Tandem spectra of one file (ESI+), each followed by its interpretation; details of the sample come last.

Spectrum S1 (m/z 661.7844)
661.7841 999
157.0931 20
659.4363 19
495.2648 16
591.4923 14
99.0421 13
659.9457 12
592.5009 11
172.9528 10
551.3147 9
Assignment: Reads as inorganic or metal-containing ion. This scan alone may not settle the call. RT = 8.9 min

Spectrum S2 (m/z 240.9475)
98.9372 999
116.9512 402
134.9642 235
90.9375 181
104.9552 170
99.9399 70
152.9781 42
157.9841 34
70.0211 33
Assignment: Reads as inorganic or metal-containing ion. RT = 9.5 min

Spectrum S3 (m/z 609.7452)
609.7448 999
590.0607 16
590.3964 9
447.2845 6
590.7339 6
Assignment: Reads as inorganic or metal-containing ion. This scan alone may not settle the call. RT = 7.5 min

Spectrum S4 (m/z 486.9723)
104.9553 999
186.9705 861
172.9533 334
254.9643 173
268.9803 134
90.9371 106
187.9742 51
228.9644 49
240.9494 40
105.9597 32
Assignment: Reads as inorganic or metal-containing ion. RT = 9.4 min

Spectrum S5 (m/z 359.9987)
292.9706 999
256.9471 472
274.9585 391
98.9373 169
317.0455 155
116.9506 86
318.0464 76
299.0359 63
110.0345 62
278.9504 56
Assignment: Reads as inorganic or metal-containing ion. RT = 9.8 min

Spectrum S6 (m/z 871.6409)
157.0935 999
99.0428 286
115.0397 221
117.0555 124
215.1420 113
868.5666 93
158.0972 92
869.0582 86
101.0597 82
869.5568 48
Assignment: Small ions: 115.0397 C5H7O3+, 101.0597 C5H9O2+. RT = 6.0 min

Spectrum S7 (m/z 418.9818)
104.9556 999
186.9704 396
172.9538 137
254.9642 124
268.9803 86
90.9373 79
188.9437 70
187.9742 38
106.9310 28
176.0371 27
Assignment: Reads as inorganic or metal-containing ion. RT = 9.5 min

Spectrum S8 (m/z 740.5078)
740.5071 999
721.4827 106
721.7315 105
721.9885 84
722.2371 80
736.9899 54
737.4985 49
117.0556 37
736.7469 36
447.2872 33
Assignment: No annotation. RT = 8.8 min

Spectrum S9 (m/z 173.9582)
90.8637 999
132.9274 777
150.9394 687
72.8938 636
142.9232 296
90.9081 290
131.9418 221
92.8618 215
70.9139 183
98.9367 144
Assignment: Reads as inorganic or metal-containing ion. RT = 9.6 min

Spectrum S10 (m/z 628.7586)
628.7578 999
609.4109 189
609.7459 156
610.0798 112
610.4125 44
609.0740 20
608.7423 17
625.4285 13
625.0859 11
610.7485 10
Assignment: Reads as inorganic or metal-containing ion. This scan alone may not settle the call. RT = 7.5 min

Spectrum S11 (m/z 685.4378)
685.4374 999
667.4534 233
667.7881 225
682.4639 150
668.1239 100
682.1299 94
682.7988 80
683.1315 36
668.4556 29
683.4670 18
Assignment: Best ion formula, uncertain: C42H63NaO4P+. Another ion of the same compound would help confirm this. RT = 8.2 min

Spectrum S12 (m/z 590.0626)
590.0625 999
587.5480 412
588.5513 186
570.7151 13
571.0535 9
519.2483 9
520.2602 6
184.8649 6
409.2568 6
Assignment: Reads as inorganic or metal-containing ion. This scan alone may not settle the call. RT = 7.3 min

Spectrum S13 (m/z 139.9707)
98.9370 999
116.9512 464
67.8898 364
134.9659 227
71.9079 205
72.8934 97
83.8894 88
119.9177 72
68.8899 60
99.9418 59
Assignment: Reads as inorganic or metal-containing ion. RT = 9.7 min

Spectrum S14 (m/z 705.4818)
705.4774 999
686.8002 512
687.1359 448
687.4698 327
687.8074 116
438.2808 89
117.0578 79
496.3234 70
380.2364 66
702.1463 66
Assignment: Losses from the precursor: H2O to 687.4698. RT = 8.5 min

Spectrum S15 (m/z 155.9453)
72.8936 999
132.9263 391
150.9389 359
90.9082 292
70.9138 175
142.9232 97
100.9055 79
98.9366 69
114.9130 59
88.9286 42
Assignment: Reads as inorganic or metal-containing ion. RT = 9.6 min

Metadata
Sample origin: Paenibacillus
Instrument: impact HD
Preparation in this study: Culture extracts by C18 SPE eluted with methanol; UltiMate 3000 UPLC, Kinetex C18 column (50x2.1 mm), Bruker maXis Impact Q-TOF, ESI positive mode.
Treatment: no additive
Material: bacterial culture extract
Medium: BHI
Time: 96 h
Title: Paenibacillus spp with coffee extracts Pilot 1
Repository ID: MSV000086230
